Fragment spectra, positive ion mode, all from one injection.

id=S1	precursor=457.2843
289.0991|971 <C16H18O3P+>;
323.2279|799;
345.1630|2593 <C20H26O3P+>;
401.2233|10000 <C24H34O3P+>;
457.2863|6514 <C28H42O3P+ precursor>
Ion C28H42O3P+, likely [M+H]+ of C28H41O3P; structure open. Confidence 0.71. Observed at 3.7 min.
Ranked candidates for C28H41O3P [M+H]+: CC(C)(C)c1cc(C(C)(C)C)c2op(O)oc3c(C(C)(C)C)cc(C(C)(C)C)cc3c2c1: 0.27; not listed: 0.73

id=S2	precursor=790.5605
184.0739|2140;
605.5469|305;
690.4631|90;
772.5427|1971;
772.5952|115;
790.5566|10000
Tentative composition C42H81NO10P+. A better scan would help confirm this. Observed at 3.5 min.

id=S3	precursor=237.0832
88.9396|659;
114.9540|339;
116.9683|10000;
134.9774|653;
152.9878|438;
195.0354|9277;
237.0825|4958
Likely calcium adduct ion: CaC8H21O3S+. Confidence 0.93. Observed at 3.3 min.

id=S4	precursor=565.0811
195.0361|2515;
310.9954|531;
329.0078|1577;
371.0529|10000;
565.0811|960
Tentative formulas, best first: C27H22N2O8PS+ (96% of fragment height). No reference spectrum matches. Observed at 3.3 min.

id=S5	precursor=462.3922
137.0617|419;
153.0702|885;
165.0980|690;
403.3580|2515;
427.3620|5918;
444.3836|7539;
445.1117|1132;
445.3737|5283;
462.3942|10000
Composition C29H52NO3+; not identified further. A better scan would help confirm this. Observed at 3.9 min.

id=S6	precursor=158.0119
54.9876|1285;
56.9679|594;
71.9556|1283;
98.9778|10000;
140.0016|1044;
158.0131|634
Reads as inorganic or metal-containing ion. Confidence 0.80. Observed at 3.5 min.

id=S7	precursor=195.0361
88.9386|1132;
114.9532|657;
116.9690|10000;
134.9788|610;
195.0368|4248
Reads as inorganic or metal-containing ion. Confidence 0.80. Observed at 3.3 min.

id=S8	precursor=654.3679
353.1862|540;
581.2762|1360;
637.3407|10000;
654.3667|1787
Losses from the precursor: NH3 to 637.3407. No formula scored well. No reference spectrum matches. Observed at 3.3 min.

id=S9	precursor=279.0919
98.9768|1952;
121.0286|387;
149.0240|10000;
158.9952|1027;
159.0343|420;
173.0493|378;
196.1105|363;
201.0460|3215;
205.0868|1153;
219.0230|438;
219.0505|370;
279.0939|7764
Composition C18H16OP+; not identified further. Much of the strong signal is not assigned to this ion. Observed at 3.3 min.

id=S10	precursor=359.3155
71.0986|304;
267.2707|590;
341.3057|10000 <C21H41O3+>;
359.3152|3420 <C21H43O4+ precursor>
A weak lead: MG 18:0, C21H42O4, [M+H]+. Confidence 0.63. Observed at 3.7 min.

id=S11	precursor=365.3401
67.0567|2599;
81.0705|714 <C6H9+>;
81.0790|612;
109.1019|10000 <C8H13+>;
116.9673|735;
127.0926|383;
138.0316|533;
157.9160|570;
161.1292|432;
171.1140|593;
195.0368|2375;
206.1070|488;
222.0858|507;
239.2346|526;
321.1840|610;
323.2094|815;
323.2337|407;
365.3437|4440 <C24H45O2+ precursor>
Tentative composition C24H45O2+. Another ion of the same compound would help confirm this. Confidence 0.70. Observed at 3.6 min.

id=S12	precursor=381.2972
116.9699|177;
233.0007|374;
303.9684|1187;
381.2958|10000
Tentative composition C21H42NaO4+. Another ion of the same compound would help confirm this. Observed at 3.7 min.

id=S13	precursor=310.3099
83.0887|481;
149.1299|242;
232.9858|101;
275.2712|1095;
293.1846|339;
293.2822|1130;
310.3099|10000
Tentative composition C20H40NO+. Observed at 3.6 min.

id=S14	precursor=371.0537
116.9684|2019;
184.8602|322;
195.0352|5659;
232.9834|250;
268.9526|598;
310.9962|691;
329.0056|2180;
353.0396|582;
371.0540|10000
Reads as metal adduct ion. Confidence 0.78. Observed at 3.3 min.

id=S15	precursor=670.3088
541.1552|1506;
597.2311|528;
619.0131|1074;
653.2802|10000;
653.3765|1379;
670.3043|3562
Tentative formulas, best first: C36H43F3N3O6+ (65% of fragment height). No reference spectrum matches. Observed at 3.7 min.

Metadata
Species named by the depositors: Homo sapiens/Rattus norvegicus
Study design: Plasma from obese breast cancer survivors in a clinical weight loss study (low carbohydrate or low fat diet) was profiled by LC-MS, alongside rat plasma and mammary fat pad tissue from a parallel weight loss model.
This injection: method: QTOF positive mode
Study: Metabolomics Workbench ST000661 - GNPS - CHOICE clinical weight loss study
